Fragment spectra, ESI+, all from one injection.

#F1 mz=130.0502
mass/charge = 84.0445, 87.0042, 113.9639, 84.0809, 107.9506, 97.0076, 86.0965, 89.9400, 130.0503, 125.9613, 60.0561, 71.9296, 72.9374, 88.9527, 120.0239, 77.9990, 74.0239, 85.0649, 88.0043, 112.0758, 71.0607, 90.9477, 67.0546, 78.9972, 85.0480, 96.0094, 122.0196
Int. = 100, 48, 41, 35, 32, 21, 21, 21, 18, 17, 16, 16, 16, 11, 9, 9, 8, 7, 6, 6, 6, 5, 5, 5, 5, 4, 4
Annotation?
C5H8NO3+; most likely C5H7NO3 as [M+H]+. No structure assigned. Some main peaks are unassigned, so the spectrum may be mixed. tR 9.0 min.

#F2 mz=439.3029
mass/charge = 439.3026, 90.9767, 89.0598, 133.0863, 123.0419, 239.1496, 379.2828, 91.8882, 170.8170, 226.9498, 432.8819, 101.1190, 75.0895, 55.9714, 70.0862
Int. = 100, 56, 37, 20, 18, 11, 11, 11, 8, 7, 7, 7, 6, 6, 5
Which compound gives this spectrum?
Precursor loses C2H4O2 to 379.2828. Small ions: 133.0863 C6H13O3+, 89.0598 C4H9O2+. Often a marker: 133.0863 (polyethylene glycol unit), 89.0598 (polyethylene glycol unit); isomers are possible. tR 6.8 min.

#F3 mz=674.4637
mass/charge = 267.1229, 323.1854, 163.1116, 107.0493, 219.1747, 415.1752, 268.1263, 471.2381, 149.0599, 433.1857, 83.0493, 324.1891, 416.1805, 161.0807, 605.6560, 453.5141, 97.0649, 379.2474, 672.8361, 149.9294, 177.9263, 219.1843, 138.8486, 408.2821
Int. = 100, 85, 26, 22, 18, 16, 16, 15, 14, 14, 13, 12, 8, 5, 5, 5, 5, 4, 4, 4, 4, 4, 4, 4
annotation = C14H19O5+, C18H27O5+, C11H15O+, C7H7O+ hydroxybenzyl, C15H23O+, -, -, -, C9H9O2+, C23H29O8+, C5H7O+, -, -, C7H13O4+, -, -, C6H9O+, C22H35O5+, -, -, -, -, -, -
Which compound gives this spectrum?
Likely CC(C)(C)c1cc(CCC(=O)OCC(CO)(CO)COC(=O)CCc2cc(C(C)(C)C)c(O)c(C(C)(C)C)c2)cc(C(C)(C)C)c1O (C39H60O8, [M+NH4]+). Confidence 0.74. tR 6.7 min.
Ranked candidates for C39H60O8 [M+NH4]+: CC(C)(C)c1cc(CCC(=O)OCC(CO)(CO)COC(=O)CCc2cc(C(C)(C)C)c(O)c(C(C)(C)C)c2)cc(C(C)(C)C)c1O (0.74); something else (0.26)
